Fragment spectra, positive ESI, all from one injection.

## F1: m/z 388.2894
95.089;139
104.050;326 C7H6N+
120.066;248 C4H10NO3+
120.081;200 C8H10N+
148.044;166
150.058;999 C5H12NO2S+
166.086;139 C9H12NO2+
340.287;153
386.320;139
388.288;272 C21H42NO3S+ precursor
Interpretation: [M+H]+ of C21H41NO3S; a weak lead is Met-C16:0, CCCCCCCCCCCCCCCC(=O)NC(CCSC)C(=O)O or something close to it. Class: Carboxylic acids and derivatives. A better scan would help confirm this. Estimated probability 0.59. Eluted at 440 s.
Candidates for C21H41NO3S [M+H]+, with the chance of each: Met-C16:0, CCCCCCCCCCCCCCCC(=O)NC(CCSC)C(=O)O 0.12; none of these 0.88

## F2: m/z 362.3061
121.064;683 C8H9O+
122.069;58
133.094;38
138.091;353 C8H12NO+
139.096;72
166.091;30
261.260;30
347.290;41
362.303;999 C23H40NO2+ precursor
Interpretation: Tentative composition C23H40NO2+. Estimated probability 0.81. Eluted at 427 s.

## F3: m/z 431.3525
89.059;128
133.086;91
151.075;616 C9H11O2+
152.078;51
177.112;51
191.109;50
217.120;52
231.138;60 C15H19O2+
413.346;72
431.352;999 C28H47O3+ precursor
Interpretation: Likely formula C28H46O3 ([M+H]+, ion C28H47O3+). Estimated probability 0.81. Eluted at 412 s.
Candidates for C28H46O3 [M+H]+, with the chance of each: Cc1c(O)cc2c(c1C)OC(C)(C(=O)CCC(C)CCCC(C)CCCC(C)C)CC2 (in silico) 0.08; Cc1c(O)cc2c(c1C)OC(C)(CCCC(C)CCCC(C)CCCC(C)C)CC2=O 0.04; none of these 0.88

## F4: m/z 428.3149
120.080;809 C8H10N+
121.066;129
121.084;100
137.130;69
138.090;81 C8H12NO+
165.092;106
166.085;999 C9H12NO2+
167.088;100
383.318;74
428.313;617 C27H42NO3+ precursor
Interpretation: Probably FA 18:2 amide of phenylalanine, C27H41NO3, as [M+H]+. Estimated probability 0.74. Eluted at 439 s.

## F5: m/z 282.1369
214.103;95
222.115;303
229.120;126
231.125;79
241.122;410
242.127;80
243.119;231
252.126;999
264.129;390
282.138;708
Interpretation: Losses from the precursor: CH2O to 252.126, C2H4O2 to 222.115. Eluted at 432 s.

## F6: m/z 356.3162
86.096;479 C5H12N+
95.085;84 C7H11+
132.102;999 C6H14NO2+
133.105;106
310.306;92
331.304;105
332.300;80
338.310;107
338.339;148
356.320;238
Interpretation: Ion formula C21H42NO3+; adduct and structure open. Class: Carboxylic acids and derivatives. A better scan would help confirm this. Estimated probability 0.98. Eluted at 434 s.
Candidates for C21H41NO3 [M+H]+, with the chance of each: 3-methyl-2-(pentadecanoylamino)pentanoic acid, CCCCCCCCCCCCCCC(=O)NC(C(=O)O)C(C)CC 0.18; 4-methyl-2-(pentadecanoylamino)pentanoic acid, CCCCCCCCCCCCCCC(=O)NC(CC(C)C)C(=O)O (in silico) 0.03; none of these 0.79

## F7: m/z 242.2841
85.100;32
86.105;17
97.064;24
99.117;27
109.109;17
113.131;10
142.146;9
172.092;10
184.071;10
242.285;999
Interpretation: Fragments with one fitting formula: 99.117 C7H15+, 85.100 C6H13+. Eluted at 423 s.

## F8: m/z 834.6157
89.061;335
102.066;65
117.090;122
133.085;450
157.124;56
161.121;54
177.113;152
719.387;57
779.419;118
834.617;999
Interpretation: Tentative composition C41H88NO15+. A better scan would help confirm this. Eluted at 413 s.

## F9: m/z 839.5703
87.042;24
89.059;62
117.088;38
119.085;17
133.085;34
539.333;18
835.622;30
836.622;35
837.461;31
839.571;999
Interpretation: Tentative composition C41H84NaO15+. Another ion of the same compound would help confirm this. Eluted at 414 s.

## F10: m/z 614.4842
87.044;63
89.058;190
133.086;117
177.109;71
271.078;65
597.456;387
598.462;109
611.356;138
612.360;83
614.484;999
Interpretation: Tentative composition C31H68NO10+. Eluted at 419 s.

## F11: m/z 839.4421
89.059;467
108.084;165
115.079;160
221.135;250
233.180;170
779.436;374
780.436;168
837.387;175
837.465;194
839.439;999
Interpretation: Tentative composition C41H68NaO16+. A better scan would help confirm this. Eluted at 409 s.

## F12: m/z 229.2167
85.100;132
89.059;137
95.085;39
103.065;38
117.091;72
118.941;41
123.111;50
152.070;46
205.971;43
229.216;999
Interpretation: Likely formula C14H28O2 ([M+H]+, ion C14H29O2+). Eluted at 423 s.

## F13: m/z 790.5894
85.098;83
87.043;78 C4H7O2+
89.059;253 C4H9O2+
102.068;61
133.085;458
177.112;78
183.209;66
184.069;71
773.596;67
790.586;999 C39H84NO14+ precursor
Interpretation: Tentative composition C39H84NO14+. Estimated probability 0.58. Eluted at 414 s.
Candidates for C39H80O14 [M+NH4]+, with the chance of each: CCCCCCCCCCCCCOCCOCCOCCOCCOCCOCCOCCOCCOCCOCCOCCOCCOCCO 0.16; none of these 0.84

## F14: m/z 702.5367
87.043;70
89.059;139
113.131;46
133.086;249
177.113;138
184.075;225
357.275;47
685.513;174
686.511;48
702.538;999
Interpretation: Fragments with one fitting formula: 89.059 C4H9O2+, 87.043 C4H7O2+. Eluted at 417 s.

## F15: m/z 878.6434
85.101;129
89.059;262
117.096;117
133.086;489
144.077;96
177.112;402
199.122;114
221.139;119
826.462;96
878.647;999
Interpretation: Fragments with one fitting formula: 89.059 C4H9O2+, 85.101 C6H13+. Eluted at 412 s.

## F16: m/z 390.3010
120.080;826 C8H10N+
121.085;43
166.086;999 C9H12NO2+
167.090;55
390.302;218 C24H40NO3+ precursor
Interpretation: Likely formula C24H39NO3 ([M+H]+, ion C24H40NO3+). A better scan would help confirm this. Estimated probability 0.78. Eluted at 433 s.
Candidates for C24H39NO3 [M+H]+, with the chance of each: Phe-C15:0, CCCCCCCCCCCCCCC(=O)NC(Cc1ccccc1)C(=O)O 0.15; none of these 0.85

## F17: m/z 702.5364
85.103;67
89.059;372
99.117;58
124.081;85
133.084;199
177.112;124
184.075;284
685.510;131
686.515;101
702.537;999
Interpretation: Losses from the precursor: NH3 to 685.510. Fragments with one fitting formula: 99.117 C7H15+, 89.059 C4H9O2+. Eluted at 416 s.

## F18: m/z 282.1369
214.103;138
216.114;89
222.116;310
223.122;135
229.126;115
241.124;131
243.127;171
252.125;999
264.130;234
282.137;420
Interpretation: Losses from the precursor: CH2O to 252.125, C2H4O2 to 222.116. Ranked ion formulas (unconfirmed): C11H24NO5S+ (score 0.26, explains 44%). Eluted at 434 s.

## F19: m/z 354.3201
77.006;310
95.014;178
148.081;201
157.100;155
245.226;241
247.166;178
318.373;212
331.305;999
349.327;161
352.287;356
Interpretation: No confident match or formula. Eluted at 407 s.

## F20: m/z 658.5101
85.101;63 C6H13+
86.103;62
89.060;282 C4H9O2+
133.085;299
155.103;55
177.113;67
271.263;62 C17H35O2+
641.475;102
642.484;50
658.511;999 C33H72NO11+ precursor
Interpretation: Likely formula C33H68O11 ([M+NH4]+, ion C33H72NO11+). Estimated probability 0.74. Eluted at 419 s.
Candidates for C33H68O11 [M+NH4]+, with the chance of each: C13-Alcohol-10-ethoxylate, CCCCCCCCCCCCCOCCOCCOCCOCCOCCOCCOCCOCCOCCOCCO 0.15; none of these 0.85

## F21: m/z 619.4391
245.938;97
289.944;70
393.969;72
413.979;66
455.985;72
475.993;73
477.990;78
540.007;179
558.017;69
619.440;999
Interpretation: Tentative composition C31H64NaO10+. Another ion of the same compound would help confirm this. Eluted at 418 s.

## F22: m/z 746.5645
89.059;198 C4H9O2+
99.081;49 C6H11O+
117.090;84 C6H13O2+
133.085;428
166.090;51
175.132;53 C9H19O3+
177.113;151
729.538;87
743.465;53
746.564;999 C37H80NO13+ precursor
Interpretation: Ion formula C37H80NO13+; adduct and structure open. A better scan would help confirm this. Estimated probability 0.93. Eluted at 415 s.

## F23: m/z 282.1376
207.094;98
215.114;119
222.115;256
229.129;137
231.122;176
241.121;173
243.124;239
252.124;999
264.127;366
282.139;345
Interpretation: Losses from the precursor: H2O to 264.127, C2H4O2 to 222.115. Eluted at 432 s.

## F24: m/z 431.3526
123.082;46
151.075;753 C9H11O2+
152.078;81
177.088;45
191.107;72 C12H15O2+
205.123;54 C13H17O2+
217.122;72 C14H17O2+
221.115;51
413.341;92 C28H45O2+
431.351;999 C28H47O3+ precursor
Interpretation: Likely formula C28H46O3 ([M+H]+, ion C28H47O3+). Estimated probability 0.85. Eluted at 411 s.
Candidates for C28H46O3 [M+H]+, with the chance of each: Cc1c(O)cc2c(c1C)OC(C)(C(=O)CCC(C)CCCC(C)CCCC(C)C)CC2 (in silico) 0.08; Cc1c(O)cc2c(c1C)OC(C)(CCCC(C)CCCC(C)CCCC(C)C)CC2=O 0.04; none of these 0.88

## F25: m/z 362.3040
93.069;44 C7H9+
121.065;966 C8H9O+
122.069;147
138.092;232
362.306;999 C23H40NO2+ precursor
Interpretation: Ion formula C23H40NO2+; adduct and structure open. A better scan would help confirm this. Estimated probability 0.97. Eluted at 426 s.

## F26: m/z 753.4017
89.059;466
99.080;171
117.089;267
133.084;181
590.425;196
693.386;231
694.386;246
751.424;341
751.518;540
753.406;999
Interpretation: Fragments with one fitting formula: 99.080 C6H11O+, 89.059 C4H9O2+. Eluted at 408 s.

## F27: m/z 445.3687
165.090;999 C10H13O2+
166.093;148
177.090;424 C11H13O2+
191.129;107
372.312;127
427.358;219 C29H47O2+
428.364;182 C29H48O2+•
443.291;133
443.343;148
445.369;159 C29H49O3+ precursor
Interpretation: Tentative composition C29H49O3+. Estimated probability 0.57. Eluted at 437 s.

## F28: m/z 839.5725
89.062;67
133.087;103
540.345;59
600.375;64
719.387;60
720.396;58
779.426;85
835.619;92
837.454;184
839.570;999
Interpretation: Tentative composition C41H84NaO15+. Another ion of the same compound would help confirm this. Eluted at 415 s.

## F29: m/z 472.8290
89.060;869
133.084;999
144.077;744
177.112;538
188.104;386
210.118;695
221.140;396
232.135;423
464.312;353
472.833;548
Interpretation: Fragments with one fitting formula: 89.060 C4H9O2+. Eluted at 411 s.

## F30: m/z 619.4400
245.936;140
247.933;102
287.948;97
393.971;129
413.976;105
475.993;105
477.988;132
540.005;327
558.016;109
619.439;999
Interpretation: Tentative composition C31H64NaO10+. Another ion of the same compound would help confirm this. Some main peaks are unassigned, so the spectrum may be mixed. Eluted at 418 s.

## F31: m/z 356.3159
79.020;53
86.095;632 C5H12N+
95.017;61
97.101;57 C7H13+
109.101;92 C8H13+
132.102;999 C6H14NO2+
133.107;72
310.315;105
338.344;76
356.317;366 C21H42NO3+ precursor
Interpretation: Likely formula C21H41NO3 ([M+H]+, ion C21H42NO3+). A better scan would help confirm this. Estimated probability 0.72. Eluted at 434 s.
Candidates for C21H41NO3 [M+H]+, with the chance of each: 3-methyl-2-(pentadecanoylamino)pentanoic acid, CCCCCCCCCCCCCCC(=O)NC(C(=O)O)C(C)CC 0.18; 4-methyl-2-(pentadecanoylamino)pentanoic acid, CCCCCCCCCCCCCCC(=O)NC(CC(C)C)C(=O)O (in silico) 0.03; none of these 0.79

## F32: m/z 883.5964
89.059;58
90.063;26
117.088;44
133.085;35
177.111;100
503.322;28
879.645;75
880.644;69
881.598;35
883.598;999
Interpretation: Tentative composition C43H88NaO16+. Another ion of the same compound would help confirm this. Eluted at 413 s.

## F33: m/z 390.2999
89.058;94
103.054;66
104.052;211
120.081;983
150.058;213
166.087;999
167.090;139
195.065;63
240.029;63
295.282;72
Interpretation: Ion formula C24H40NO3+; adduct and structure open. A better scan would help confirm this. Eluted at 438 s.

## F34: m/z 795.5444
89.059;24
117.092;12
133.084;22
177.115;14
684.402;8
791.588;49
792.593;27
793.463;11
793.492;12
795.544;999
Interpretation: Tentative composition C39H80NaO14+. Another ion of the same compound would help confirm this. Eluted at 414 s.

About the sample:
Sample origin: Homo sapiens
Instrument: maXis impact HD
Run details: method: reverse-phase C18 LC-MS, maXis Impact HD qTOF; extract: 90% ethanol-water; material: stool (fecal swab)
Study: American Gut Phase 1 - Metabolomics
Repository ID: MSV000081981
